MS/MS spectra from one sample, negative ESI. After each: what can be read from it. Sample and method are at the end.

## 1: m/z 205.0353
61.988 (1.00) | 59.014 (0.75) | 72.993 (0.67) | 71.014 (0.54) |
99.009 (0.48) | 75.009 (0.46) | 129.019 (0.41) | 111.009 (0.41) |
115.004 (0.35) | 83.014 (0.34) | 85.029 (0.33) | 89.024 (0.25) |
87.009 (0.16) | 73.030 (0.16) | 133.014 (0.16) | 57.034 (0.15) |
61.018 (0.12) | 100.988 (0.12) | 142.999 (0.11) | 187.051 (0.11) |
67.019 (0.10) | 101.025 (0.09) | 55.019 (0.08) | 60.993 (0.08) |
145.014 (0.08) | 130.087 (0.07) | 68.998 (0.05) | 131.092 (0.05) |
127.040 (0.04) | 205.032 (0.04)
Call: Fragment formulas: 129.019 C5H5O4-, 99.009 C4H3O3-, 75.009 C2H3O3-, 72.993 C2HO3-, 71.014 C3H3O2-, 59.014 C2H3O2-. The ion is C7H9O7-. Collision energy 27.5.

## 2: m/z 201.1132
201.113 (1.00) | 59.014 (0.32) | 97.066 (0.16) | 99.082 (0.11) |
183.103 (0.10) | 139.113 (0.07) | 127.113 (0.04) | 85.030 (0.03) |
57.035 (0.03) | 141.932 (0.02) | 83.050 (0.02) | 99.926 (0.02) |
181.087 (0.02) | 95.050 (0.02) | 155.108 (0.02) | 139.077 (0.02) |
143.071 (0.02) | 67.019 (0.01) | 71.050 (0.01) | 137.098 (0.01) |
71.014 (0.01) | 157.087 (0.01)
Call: Peaks explained: 99.082 C6H11O-, 97.066 C6H9O-, 59.014 C2H3O2-. Ion formula probably C10H17O4-. Collision energy 27.5.

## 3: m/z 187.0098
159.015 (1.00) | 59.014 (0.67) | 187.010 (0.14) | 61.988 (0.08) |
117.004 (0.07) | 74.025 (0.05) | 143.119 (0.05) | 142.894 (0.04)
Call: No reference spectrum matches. No formula scored well. Losses from the precursor: CO to 159.015. Collision energy 27.5.

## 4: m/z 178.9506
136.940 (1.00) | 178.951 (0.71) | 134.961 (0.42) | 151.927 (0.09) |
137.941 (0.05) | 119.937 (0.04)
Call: Likely inorganic or metal-containing ion. Collision energy 27.5.

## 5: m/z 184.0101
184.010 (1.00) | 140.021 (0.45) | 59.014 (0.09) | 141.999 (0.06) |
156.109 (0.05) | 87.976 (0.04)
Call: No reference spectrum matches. No formula scored well. Losses from the precursor: C2H2O to 141.999, CO2 to 140.021. Collision energy 27.5.

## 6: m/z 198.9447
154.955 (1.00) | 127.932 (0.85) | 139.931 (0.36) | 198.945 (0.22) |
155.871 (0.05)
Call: Likely inorganic or metal-containing ion. Collision energy 27.5.

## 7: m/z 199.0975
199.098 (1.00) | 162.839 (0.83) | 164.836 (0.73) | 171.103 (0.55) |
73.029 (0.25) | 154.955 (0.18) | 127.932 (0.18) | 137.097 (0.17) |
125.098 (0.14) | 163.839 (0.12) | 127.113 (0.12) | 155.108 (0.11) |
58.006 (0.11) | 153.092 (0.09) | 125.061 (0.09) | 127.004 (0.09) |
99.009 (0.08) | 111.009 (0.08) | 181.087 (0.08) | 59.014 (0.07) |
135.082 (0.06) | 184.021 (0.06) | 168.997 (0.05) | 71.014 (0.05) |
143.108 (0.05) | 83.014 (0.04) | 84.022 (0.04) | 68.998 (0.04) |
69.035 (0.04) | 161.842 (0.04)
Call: Fragments: 171.103 C9H15O3-, 155.108 C9H15O2-, 137.097 C9H13O-, 127.113 C8H15O-, 125.098 C8H13O-, 73.029 C3H5O2-. The ion is C10H15O4-. Collision energy 27.5.

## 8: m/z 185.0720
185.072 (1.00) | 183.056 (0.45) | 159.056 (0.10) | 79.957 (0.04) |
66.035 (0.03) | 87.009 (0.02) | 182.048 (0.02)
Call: Peaks explained: 159.056 C9H7N2O-, 66.035 C4H4N-. C11H9N2O-; most likely C11H10N2O as [M-H]-. No structure assigned. Collision energy 27.5.

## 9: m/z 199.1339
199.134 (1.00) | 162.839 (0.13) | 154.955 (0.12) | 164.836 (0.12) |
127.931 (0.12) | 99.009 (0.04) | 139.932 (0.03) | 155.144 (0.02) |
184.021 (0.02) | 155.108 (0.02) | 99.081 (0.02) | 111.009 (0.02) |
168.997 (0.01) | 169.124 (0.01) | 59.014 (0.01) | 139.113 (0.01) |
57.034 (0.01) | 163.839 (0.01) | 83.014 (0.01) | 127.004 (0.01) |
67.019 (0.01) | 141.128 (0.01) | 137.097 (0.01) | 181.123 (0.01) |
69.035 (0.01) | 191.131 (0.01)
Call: Fragments: 155.144 C10H19O-, 155.108 C9H15O2-, 99.009 C4H3O3-. The ion is C11H19O3-. Collision energy 27.5.

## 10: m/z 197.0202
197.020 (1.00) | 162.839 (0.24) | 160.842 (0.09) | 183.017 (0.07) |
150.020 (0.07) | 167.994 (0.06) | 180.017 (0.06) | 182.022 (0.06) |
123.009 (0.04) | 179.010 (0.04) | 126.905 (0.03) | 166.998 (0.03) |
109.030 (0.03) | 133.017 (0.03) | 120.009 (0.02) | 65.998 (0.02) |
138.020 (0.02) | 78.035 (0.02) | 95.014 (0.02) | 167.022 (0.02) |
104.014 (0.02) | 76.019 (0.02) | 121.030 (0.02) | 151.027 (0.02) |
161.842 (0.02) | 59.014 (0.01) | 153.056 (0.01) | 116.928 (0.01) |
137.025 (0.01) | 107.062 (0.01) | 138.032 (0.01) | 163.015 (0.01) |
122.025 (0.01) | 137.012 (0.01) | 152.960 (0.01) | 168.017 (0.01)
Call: Assigned ions: 138.020 C6H4NO3-, 109.030 C6H5O2-, 78.035 C5H4N-, 65.998 C3NO-. C7H5N2O5-; most likely C7H6N2O5 as [M-H]-. No structure assigned. Collision energy 27.5.

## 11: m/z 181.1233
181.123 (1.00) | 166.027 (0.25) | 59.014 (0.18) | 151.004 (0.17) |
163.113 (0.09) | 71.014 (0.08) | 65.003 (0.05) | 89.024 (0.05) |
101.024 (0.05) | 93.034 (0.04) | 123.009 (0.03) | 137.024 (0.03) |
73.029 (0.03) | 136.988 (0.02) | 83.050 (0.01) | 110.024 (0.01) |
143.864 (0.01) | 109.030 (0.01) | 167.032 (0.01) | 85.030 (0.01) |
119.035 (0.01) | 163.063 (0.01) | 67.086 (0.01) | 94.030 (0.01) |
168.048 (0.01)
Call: Fragment formulas: 163.113 C11H15O-, 71.014 C3H3O2-, 59.014 C2H3O2-. C11H17O2-; most likely C11H18O2 as [M-H]-. No structure assigned. Collision energy 27.5.

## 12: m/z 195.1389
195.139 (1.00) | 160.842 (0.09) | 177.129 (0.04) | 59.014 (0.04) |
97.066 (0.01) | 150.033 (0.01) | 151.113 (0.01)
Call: Main product ions: 177.129 C12H17O-, 59.014 C2H3O2-. The ion is C12H19O2-. Collision energy 27.5.

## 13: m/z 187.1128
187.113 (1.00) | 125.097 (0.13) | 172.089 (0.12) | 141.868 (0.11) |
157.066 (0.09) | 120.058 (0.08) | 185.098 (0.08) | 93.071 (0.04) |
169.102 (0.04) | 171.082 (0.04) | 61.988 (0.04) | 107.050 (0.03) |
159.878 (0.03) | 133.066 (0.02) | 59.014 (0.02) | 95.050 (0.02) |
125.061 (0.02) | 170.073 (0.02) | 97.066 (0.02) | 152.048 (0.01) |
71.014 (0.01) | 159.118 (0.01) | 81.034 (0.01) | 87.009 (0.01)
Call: Fragments: 171.082 C12H11O-, 169.102 C13H13-, 157.066 C11H9O-, 133.066 C9H9O-, 107.050 C7H7O-, 93.071 C7H9-. The ion is C13H15O-. Collision energy 27.5.

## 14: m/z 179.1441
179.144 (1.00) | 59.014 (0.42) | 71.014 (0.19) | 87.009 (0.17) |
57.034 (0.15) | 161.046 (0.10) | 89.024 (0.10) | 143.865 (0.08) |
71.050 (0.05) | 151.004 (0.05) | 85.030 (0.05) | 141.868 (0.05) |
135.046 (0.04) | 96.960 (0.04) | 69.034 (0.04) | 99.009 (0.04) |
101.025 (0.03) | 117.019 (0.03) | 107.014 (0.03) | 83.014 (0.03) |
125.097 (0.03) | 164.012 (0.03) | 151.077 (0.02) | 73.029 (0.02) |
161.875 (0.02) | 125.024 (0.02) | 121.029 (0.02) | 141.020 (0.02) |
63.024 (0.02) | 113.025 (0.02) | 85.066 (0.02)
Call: Assigned ions: 125.097 C8H13O-, 85.066 C5H9O-, 71.050 C4H7O-, 69.034 C4H5O-, 63.024 C5H3-, 57.034 C3H5O-. Ion formula probably C12H19O-. Collision energy 27.5.

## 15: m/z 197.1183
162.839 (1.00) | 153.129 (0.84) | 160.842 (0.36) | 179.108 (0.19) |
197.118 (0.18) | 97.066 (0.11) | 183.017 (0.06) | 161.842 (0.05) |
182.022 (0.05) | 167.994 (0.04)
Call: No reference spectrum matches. No formula scored well. Losses from the precursor: H2O to 179.108, CO2 to 153.129. By mass alone: 153.129 C10H17O-, 97.066 C6H9O-. Collision energy 27.5.

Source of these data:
Organism listed for the study: Rostellularia procumbens
Acquired on: Q Exactive
Dataset: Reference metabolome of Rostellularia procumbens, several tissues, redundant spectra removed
